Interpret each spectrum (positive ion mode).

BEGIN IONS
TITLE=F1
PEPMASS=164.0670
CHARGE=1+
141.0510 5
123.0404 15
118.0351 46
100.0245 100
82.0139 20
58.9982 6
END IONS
Reads as magnesium adduct ion (MgC6H10N3O+). (p = 0.56). RT = 16.2 min

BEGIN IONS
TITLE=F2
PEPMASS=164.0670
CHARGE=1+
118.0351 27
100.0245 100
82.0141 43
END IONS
Reads as magnesium adduct ion (MgC6H10N3O+). This scan alone may not settle the call. (p = 0.81). RT = 15.8 min

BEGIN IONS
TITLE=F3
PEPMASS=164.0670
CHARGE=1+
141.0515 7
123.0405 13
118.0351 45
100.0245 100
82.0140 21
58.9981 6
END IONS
Reads as magnesium adduct ion (MgC6H10N3O+). (p = 0.56). RT = 16.1 min

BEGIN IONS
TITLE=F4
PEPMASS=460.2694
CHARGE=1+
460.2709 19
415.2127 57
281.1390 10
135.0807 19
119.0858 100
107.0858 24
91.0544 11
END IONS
Losses from the precursor: C2H7N to 415.2127. Candidate ion formulas, none certain: C26H38NO6+ 0.84. If C26H38NO6+: fragment formulas: 415.2127 C24H31O6+, 281.1390 C15H21O5+, 135.0807 C9H11O+, 119.0858 C9H11+, 107.0858 C8H11+, 91.0544 C7H7+. RT = 17.7 min

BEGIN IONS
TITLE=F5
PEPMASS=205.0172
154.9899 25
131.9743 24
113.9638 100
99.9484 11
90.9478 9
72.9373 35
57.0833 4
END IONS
Reads as inorganic or metal-containing ion. (p = 0.80). RT = 18.5 min

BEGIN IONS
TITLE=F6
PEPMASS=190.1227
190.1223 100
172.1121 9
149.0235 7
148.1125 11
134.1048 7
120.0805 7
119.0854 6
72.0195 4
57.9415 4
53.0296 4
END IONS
Likely formula C12H15NO ([M+H]+, ion C12H16NO+). (p = 0.85). RT = 18.0 min.
Peaks: 119.0854: C9H11+ (C3H5NO lost); 120.0805: C8H10N+ (C4H6O lost); 148.1125: C10H14N+ (C2H2O lost); 172.1121: C12H14N+ (H2O lost); 190.1223: C12H16NO+ precursor
Possible structures for C12H15NO [M+H]+ (probability): C=CC=CC1=C(C=C)CCC(=O)N1C: 0.12; CC(=O)N1CCCC2=CC=CC3CC231: 0.05; 6,7,8-trimethyl-3,4-dihydro-1H-quinolin-2-one, Cc1cc2c(c(C)c1C)NC(=O)CC2: 0.05; none of these: 0.78

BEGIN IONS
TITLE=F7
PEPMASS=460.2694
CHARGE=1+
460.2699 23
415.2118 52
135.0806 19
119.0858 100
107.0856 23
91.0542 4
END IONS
Best ion formula, uncertain: C26H38NO6+. This scan alone may not settle the call. (p = 0.71). RT = 17.6 min.
Peaks: 91.0542: C7H7+; 107.0856: C8H11+; 119.0858: C9H11+; 135.0806: C9H11O+; 415.2118: C24H31O6+ (C2H7N lost); 460.2699: C26H38NO6+ precursor

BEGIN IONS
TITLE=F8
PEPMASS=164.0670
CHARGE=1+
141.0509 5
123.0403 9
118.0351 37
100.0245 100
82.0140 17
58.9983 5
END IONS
Reads as magnesium adduct ion (MgC6H10N3O+). (p = 0.56). RT = 16.5 min

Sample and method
Organism or sample type: Camellia sinensis
Acquired on: Thermo Q-Exactive Focus
Study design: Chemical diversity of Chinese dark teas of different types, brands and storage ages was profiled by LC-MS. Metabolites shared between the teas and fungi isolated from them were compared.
Material: dark tea leaves
Study: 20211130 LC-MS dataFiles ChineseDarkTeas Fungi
